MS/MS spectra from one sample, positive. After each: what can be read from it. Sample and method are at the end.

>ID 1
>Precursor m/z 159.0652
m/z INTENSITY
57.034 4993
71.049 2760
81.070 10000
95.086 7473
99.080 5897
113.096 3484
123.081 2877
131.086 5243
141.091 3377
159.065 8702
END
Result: C7H11O4+; most likely C7H10O4 as [M+H]+. No structure assigned. Eluted at 22.0 min.

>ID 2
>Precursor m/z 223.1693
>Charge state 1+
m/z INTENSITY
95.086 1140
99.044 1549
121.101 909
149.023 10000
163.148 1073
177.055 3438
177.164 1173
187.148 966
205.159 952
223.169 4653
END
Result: The ion is C14H23O2+. Some main peaks are unassigned, so the spectrum may be mixed. Eluted at 20.7 min.

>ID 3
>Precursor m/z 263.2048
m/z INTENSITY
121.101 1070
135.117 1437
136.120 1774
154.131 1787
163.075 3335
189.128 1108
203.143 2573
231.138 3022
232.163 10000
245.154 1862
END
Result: Losses from the precursor: CH5N to 232.163. No formula scored well. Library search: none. Eluted at 20.8 min.

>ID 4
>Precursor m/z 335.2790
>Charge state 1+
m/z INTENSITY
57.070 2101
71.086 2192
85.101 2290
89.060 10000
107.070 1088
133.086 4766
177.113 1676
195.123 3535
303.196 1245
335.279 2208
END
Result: [M+H]+ of C18H38O5; a weak lead is 2-[2-[2-(2-decoxyethoxy)ethoxy]ethoxy]ethanol, CCCCCCCCCCOCCOCCOCCOCCO or something close to it. Eluted at 21.2 min.
Peak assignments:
  57.070 C4H9+
  71.086 C5H11+
  85.101 C6H13+
  107.070 C4H11O3+
  195.123 C8H19O5+ loss of C10H20
  335.279 C18H39O5+ (precursor)
Ranked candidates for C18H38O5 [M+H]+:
  2-[2-[2-(2-decoxyethoxy)ethoxy]ethoxy]ethanol, CCCCCCCCCCOCCOCCOCCOCCO 0.66
  not listed 0.34

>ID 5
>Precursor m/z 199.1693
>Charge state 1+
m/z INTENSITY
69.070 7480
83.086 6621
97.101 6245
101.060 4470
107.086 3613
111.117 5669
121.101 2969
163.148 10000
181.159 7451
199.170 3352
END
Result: Tentatively 5-Dodecanolide, CCCCCCCC1CCCC(=O)O1 (C12H22O2, [M+H]+). Eluted at 20.5 min.
Peak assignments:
  69.070 C5H9+ loss of C7H14O2
  83.086 C6H11+ loss of C6H12O2
  97.101 C7H13+ loss of C5H10O2
  101.060 C5H9O2+ loss of C7H14
  107.086 C8H11+ loss of C4H12O2
  111.117 C8H15+ loss of C4H8O2
  121.101 C9H13+ loss of C3H10O2
  163.148 C12H19+ loss of 2 H2O
  181.159 C12H21O+ loss of H2O
  199.170 C12H23O2+ (precursor)
Ranked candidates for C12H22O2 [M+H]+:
  5-Dodecanolide, CCCCCCCC1CCCC(=O)O1 0.67
  gamma-Dodecalactone, CCCCCCCCC1CCC(=O)O1 0.05
  7-Hexyloxepan-2-one, CCCCCCC1CCCCC(=O)O1 0.05
  not listed 0.23

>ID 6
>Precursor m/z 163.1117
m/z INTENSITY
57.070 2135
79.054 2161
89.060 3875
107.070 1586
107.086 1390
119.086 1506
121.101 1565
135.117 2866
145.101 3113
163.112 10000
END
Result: The ion is C11H15O+. Eluted at 20.6 min.
Peak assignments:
  57.070 C4H9+ loss of C7H6O
  79.054 C6H7+ loss of C5H8O
  107.086 C8H11+ loss of C3H4O
  119.086 C9H11+ loss of C2H4O
  121.101 C9H13+ loss of C2H2O
  135.117 C10H15+ loss of CO
  145.101 C11H13+ loss of H2O
  163.112 C11H15O+ (precursor)

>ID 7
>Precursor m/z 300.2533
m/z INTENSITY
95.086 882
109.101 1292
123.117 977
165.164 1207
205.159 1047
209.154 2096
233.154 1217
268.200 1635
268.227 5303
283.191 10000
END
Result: Tentative composition C17H34NO3+. Some main peaks are unassigned, so the spectrum may be mixed. Eluted at 20.8 min.

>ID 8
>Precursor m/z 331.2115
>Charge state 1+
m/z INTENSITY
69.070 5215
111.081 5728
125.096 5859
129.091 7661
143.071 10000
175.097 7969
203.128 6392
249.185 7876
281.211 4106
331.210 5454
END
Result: Formula candidates: C17H31O6+, score 0.85. Top candidate: [M+H]+ of C17H30O6. If C17H31O6+: main product ions: 249.185 C16H25O2+, 203.128 C10H19O4+, 175.097 C8H15O4+, 143.071 C7H11O3+, 129.091 C7H13O2+, 125.096 C8H13O+, 111.081 C7H11O+, 69.070 C5H9+. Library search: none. Eluted at 20.6 min.

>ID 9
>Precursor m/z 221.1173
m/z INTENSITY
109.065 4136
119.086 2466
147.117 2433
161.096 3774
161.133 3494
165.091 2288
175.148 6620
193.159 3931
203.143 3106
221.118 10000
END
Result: The ion is C13H17O3+. Eluted at 20.7 min.
Peak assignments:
  109.065 C7H9O+ loss of C6H8O2
  119.086 C9H11+ loss of C4H6O3
  147.117 C11H15+ loss of C2H2O3
  161.096 C11H13O+ loss of C2H4O2
  165.091 C10H13O2+ loss of C3H4O
  221.118 C13H17O3+ (precursor)

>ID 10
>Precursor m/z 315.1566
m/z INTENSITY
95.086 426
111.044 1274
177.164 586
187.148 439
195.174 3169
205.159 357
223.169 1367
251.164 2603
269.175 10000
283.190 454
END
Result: C17H24NaO4+; most likely C17H24O4 as [M+Na]+. No structure assigned. Some main peaks are unassigned, so the spectrum may be mixed. Eluted at 21.1 min.

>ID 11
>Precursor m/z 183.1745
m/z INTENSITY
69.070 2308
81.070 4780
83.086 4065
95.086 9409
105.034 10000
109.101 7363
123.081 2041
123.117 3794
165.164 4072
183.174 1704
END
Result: The ion is C12H23O+. Eluted at 20.8 min.
Peak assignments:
  69.070 C5H9+ loss of C7H14O
  81.070 C6H9+ loss of C6H14O
  83.086 C6H11+ loss of C6H12O
  95.086 C7H11+ loss of C5H12O
  109.101 C8H13+ loss of C4H10O
  123.117 C9H15+ loss of C3H8O
  165.164 C12H21+ loss of H2O
  183.174 C12H23O+ (precursor)

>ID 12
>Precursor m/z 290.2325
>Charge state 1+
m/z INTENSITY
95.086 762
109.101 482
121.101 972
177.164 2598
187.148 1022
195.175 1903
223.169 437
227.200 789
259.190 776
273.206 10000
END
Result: [M+NH4]+ of C15H28O4; a weak lead is 14-methoxy-14-oxotetradecanoic acid, COC(=O)CCCCCCCCCCCCC(=O)O or something close to it. Likely class: Fatty Acyls. Eluted at 20.7 min.
Peak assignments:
  95.086 C7H11+ loss of C8H21NO4
  109.101 C8H13+ loss of C7H19NO4
  121.101 C9H13+ loss of C6H19NO4
  177.164 C13H21+ loss of C2H11NO4
  187.148 C14H19+ loss of CH13NO4
  195.175 C13H23O+ loss of C2H9NO3
  223.169 C14H23O2+ loss of CH9NO2
  227.200 C14H27O2+ loss of CH5NO2
  259.190 C14H27O4+ loss of CH5N
  273.206 C15H29O4+ loss of NH3
Ranked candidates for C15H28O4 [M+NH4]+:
  14-methoxy-14-oxotetradecanoic acid, COC(=O)CCCCCCCCCCCCC(=O)O 0.27
  Pentadecanedioic acid, O=C(O)CCCCCCCCCCCCCC(=O)O 0.05
  not listed 0.68

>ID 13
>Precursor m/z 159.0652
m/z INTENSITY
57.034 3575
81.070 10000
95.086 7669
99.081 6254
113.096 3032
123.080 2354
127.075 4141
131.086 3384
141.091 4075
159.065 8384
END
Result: C7H11O4+; most likely C7H10O4 as [M+H]+. No structure assigned. Eluted at 21.1 min.

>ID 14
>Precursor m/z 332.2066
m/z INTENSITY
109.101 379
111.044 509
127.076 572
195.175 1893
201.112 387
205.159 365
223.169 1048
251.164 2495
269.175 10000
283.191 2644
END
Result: C16H30NO6+; most likely C16H26O6 as [M+NH4]+. No structure assigned. Eluted at 21.2 min.
Peak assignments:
  111.044 C6H7O2+
  127.076 C7H11O2+
  195.175 C13H23O+ loss of C3H7NO5
  223.169 C14H23O2+ loss of C2H7NO4
  251.164 C15H23O3+ loss of CH7NO3
  269.175 C15H25O4+ loss of CH5NO2

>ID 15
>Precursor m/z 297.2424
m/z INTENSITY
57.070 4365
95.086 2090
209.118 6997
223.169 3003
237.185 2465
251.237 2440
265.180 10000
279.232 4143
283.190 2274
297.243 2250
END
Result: The ion is C18H33O3+. Eluted at 21.7 min.
Peak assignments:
  57.070 C4H9+
  95.086 C7H11+
  223.169 C14H23O2+ loss of C4H10O
  237.185 C15H25O2+ loss of C3H8O
  251.237 C17H31O+ loss of CH2O2
  279.232 C18H31O2+ loss of H2O
  297.243 C18H33O3+ (precursor)

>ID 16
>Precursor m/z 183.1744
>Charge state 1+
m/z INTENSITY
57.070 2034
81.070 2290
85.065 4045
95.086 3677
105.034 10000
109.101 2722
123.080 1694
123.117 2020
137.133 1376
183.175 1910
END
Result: C12H23O+; most likely C12H22O as [M+H]+. No structure assigned. Eluted at 21.1 min.
Peak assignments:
  57.070 C4H9+ loss of C8H14O
  81.070 C6H9+ loss of C6H14O
  85.065 C5H9O+ loss of C7H14
  95.086 C7H11+ loss of C5H12O
  109.101 C8H13+ loss of C4H10O
  123.117 C9H15+ loss of C3H8O
  137.133 C10H17+ loss of C2H6O
  183.175 C12H23O+ (precursor)

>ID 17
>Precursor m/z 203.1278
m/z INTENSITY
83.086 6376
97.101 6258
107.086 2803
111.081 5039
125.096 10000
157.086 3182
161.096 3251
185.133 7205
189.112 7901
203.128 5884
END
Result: [M+H]+ of C10H18O4; probably Sebacic acid, O=C(O)CCCCCCCCC(=O)O or a near isomer. Eluted at 20.4 min.
Peak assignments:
  83.086 C6H11+ loss of C4H8O4
  97.101 C7H13+ loss of C3H6O4
  107.086 C8H11+ loss of C2H8O4
  111.081 C7H11O+ loss of C3H8O3
  125.096 C8H13O+ loss of C2H6O3
  157.086 C8H13O3+ loss of C2H6O
  189.112 C9H17O4+ loss of CH2
  203.128 C10H19O4+ (precursor)
Ranked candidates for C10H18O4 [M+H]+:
  Sebacic acid, O=C(O)CCCCCCCCC(=O)O 0.18
  COC(=O)CCCCCCCC(=O)O 0.05
  not listed 0.77

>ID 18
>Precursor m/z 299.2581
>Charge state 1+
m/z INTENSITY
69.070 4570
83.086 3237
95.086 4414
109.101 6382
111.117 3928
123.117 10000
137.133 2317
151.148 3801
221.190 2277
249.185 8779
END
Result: C18H35O3+; most likely C18H34O3 as [M+H]+. No structure assigned. Eluted at 21.4 min.
Peak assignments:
  69.070 C5H9+
  83.086 C6H11+
  95.086 C7H11+
  109.101 C8H13+ loss of C10H22O3
  111.117 C8H15+ loss of C10H20O3
  123.117 C9H15+ loss of C9H20O3
  137.133 C10H17+ loss of C8H18O3
  151.148 C11H19+ loss of C7H16O3
  221.190 C15H25O+ loss of C3H10O2

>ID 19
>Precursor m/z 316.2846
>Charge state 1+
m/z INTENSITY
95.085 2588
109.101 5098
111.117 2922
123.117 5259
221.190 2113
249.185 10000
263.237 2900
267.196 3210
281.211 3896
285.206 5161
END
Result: C18H38NO3+; most likely C18H34O3 as [M+NH4]+. No structure assigned. Eluted at 21.5 min.
Peak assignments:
  95.085 C7H11+
  109.101 C8H13+
  111.117 C8H15+
  123.117 C9H15+ loss of C9H23NO3
  221.190 C15H25O+ loss of C3H13NO2
  263.237 C18H31O+ loss of 2 H2O + NH3

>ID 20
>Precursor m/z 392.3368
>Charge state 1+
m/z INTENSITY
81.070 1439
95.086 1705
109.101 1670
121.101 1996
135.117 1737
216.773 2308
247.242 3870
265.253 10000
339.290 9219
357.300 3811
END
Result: Likely the lipid MG 18:0;O (C21H42O5, [M+NH4]+). Eluted at 21.3 min.
Peak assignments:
  81.070 C6H9+
  95.086 C7H11+
  109.101 C8H13+
  121.101 C9H13+
  135.117 C10H15+
  247.242 C18H31+ loss of C3H15NO5
  265.253 C18H33O+ loss of C3H13NO4
  339.290 C21H39O3+ loss of 2 H2O + NH3
  357.300 C21H41O4+ loss of H2O + NH3

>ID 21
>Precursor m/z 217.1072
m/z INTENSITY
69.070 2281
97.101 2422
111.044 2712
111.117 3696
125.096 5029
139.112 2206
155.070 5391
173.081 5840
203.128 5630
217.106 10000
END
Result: C10H17O5+; most likely C10H16O5 as [M+H]+. No structure assigned. Eluted at 21.6 min.
Peak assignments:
  69.070 C5H9+ loss of C5H8O5
  97.101 C7H13+ loss of C3H4O5
  111.044 C6H7O2+ loss of C4H10O3
  111.117 C8H15+ loss of C2H2O5
  125.096 C8H13O+ loss of C2H4O4
  139.112 C9H15O+ loss of CH2O4
  155.070 C8H11O3+ loss of C2H6O2
  173.081 C8H13O4+ loss of C2H4O
  217.106 C10H17O5+ (precursor)
Ranked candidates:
  Lactone G (AA-DEG), O=C1CCCCC(=O)OCCOCCO1 as [M+H]+ 0.12
  bis(2-hydroxyethyl) hexanedioate, O=C(CCCCC(=O)OCCO)OCCO as [M+H-H2O]+ 0.05
  6-[2-(2-hydroxyethoxy)ethoxy]-6-oxohexanoic acid, O=C(O)CCCCC(=O)OCCOCCO as [M+H-H2O]+ 0.04
  not listed 0.79

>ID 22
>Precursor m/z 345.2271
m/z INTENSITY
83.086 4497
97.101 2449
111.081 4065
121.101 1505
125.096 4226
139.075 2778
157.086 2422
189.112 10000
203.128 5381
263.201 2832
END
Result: C18H33O6+; most likely C18H32O6 as [M+H]+. No structure assigned. Eluted at 21.4 min.
Peak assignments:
  83.086 C6H11+
  97.101 C7H13+
  111.081 C7H11O+
  121.101 C9H13+
  125.096 C8H13O+
  139.075 C8H11O2+
  157.086 C8H13O3+ loss of C10H20O3
  189.112 C9H17O4+ loss of C9H16O2
  203.128 C10H19O4+ loss of C8H14O2
  263.201 C17H27O2+ loss of CH6O4

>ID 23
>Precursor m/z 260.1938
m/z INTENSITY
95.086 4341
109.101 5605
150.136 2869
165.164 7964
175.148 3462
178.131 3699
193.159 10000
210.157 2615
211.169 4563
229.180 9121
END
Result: No formula scored well. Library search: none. Eluted at 21.4 min.

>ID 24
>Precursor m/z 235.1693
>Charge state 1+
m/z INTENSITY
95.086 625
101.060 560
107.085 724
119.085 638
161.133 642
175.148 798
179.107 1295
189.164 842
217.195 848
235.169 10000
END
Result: C15H23O2+; most likely C15H22O2 as [M+H]+. No structure assigned. Eluted at 21.6 min.
Peak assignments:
  95.086 C7H11+ loss of C8H12O2
  101.060 C5H9O2+ loss of C10H14
  107.085 C8H11+ loss of C7H12O2
  119.085 C9H11+ loss of C6H12O2
  161.133 C12H17+ loss of C3H6O2
  175.148 C13H19+ loss of C2H4O2
  179.107 C11H15O2+ loss of C4H8
  189.164 C14H21+ loss of CH2O2
  235.169 C15H23O2+ (precursor)
Ranked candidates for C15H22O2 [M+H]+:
  Valerenic acid, CC(=CC1CCC(C)C2CCC(C)=C12)C(=O)O 0.45
  not listed 0.55

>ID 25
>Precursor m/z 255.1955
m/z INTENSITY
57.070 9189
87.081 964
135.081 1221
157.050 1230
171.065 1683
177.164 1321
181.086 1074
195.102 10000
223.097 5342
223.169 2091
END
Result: The ion is C15H27O3+. Some main peaks are unassigned, so the spectrum may be mixed. Eluted at 21.4 min.

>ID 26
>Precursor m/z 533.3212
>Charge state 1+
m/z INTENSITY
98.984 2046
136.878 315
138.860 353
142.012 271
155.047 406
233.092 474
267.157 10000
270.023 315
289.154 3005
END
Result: Formula candidates: C25H51NaO8P+, score 0.67. Top candidate: [M+Na]+ of C25H51O8P. If C25H51NaO8P+: peaks explained: 289.154 C12H27NaO4P+, 267.157 C13H24NaO4+, 233.092 C8H19NaO4P+. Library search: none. Eluted at 20.6 min.

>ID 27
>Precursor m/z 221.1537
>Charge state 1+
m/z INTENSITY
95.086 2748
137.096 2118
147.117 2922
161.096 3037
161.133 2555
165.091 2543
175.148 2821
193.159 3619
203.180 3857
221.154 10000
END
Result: The ion is C14H21O2+. Eluted at 21.2 min.
Peak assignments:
  95.086 C7H11+ loss of C7H10O2
  137.096 C9H13O+ loss of C5H8O
  147.117 C11H15+ loss of C3H6O2
  161.096 C11H13O+ loss of C3H8O
  161.133 C12H17+ loss of C2H4O2
  165.091 C10H13O2+ loss of C4H8
  175.148 C13H19+ loss of CH2O2
  193.159 C13H21O+ loss of CO
  221.154 C14H21O2+ (precursor)

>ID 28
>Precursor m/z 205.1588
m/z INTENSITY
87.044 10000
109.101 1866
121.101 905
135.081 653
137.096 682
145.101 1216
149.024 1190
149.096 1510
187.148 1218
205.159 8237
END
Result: The ion is C14H21O+. This scan alone may not settle the call. Eluted at 21.0 min.

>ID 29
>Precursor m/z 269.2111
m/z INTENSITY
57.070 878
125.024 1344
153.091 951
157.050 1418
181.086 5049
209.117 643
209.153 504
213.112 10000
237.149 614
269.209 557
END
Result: The ion is C16H29O3+. This scan alone may not settle the call. Some main peaks are unassigned, so the spectrum may be mixed. Eluted at 20.5 min.

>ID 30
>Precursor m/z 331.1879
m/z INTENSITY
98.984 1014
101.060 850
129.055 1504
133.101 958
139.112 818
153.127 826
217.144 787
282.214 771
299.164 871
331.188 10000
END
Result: C18H28NaO4+; most likely C18H28O4 as [M+Na]+. No structure assigned. Another ion of the same compound would help confirm this. Eluted at 21.2 min.
Peak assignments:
  101.060 C5H9O2+
  129.055 C6H9O3+
  133.101 C10H13+ loss of C8H15NaO4
  139.112 C9H15O+ loss of C9H13NaO3
  153.127 C10H17O+ loss of C8H11NaO3
  217.144 C11H21O4+ loss of C7H7Na
  331.188 C18H28NaO4+ (precursor)

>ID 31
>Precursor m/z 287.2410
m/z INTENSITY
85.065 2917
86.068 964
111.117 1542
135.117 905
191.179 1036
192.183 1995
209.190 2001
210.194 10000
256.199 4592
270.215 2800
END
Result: The ion is C16H32NO3+. The selected precursor is its M+1 isotope peak. Eluted at 21.9 min.

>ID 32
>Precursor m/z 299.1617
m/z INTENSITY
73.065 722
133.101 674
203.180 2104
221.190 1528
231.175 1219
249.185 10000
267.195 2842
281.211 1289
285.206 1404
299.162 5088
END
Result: The ion is C17H24NaO3+. Another ion of the same compound would help confirm this. Some main peaks are unassigned, so the spectrum may be mixed. Eluted at 21.3 min.

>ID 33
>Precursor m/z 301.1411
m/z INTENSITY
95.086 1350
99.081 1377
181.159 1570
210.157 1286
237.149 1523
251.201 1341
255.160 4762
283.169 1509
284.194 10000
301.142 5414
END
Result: The ion is C16H22NaO4+. This scan alone may not settle the call. Eluted at 20.6 min.

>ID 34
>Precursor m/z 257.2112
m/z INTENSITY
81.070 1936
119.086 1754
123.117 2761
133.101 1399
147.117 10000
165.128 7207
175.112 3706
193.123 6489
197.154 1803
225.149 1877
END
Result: C15H29O3+; most likely C15H28O3 as [M+H]+. No structure assigned. Some main peaks are unassigned, so the spectrum may be mixed. Eluted at 20.8 min.

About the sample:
Source given for the study: environmental samples
Material: algae extract 5% in marine DOM
Method: laboratory 24
Extract: PPL solid-phase extraction
Title: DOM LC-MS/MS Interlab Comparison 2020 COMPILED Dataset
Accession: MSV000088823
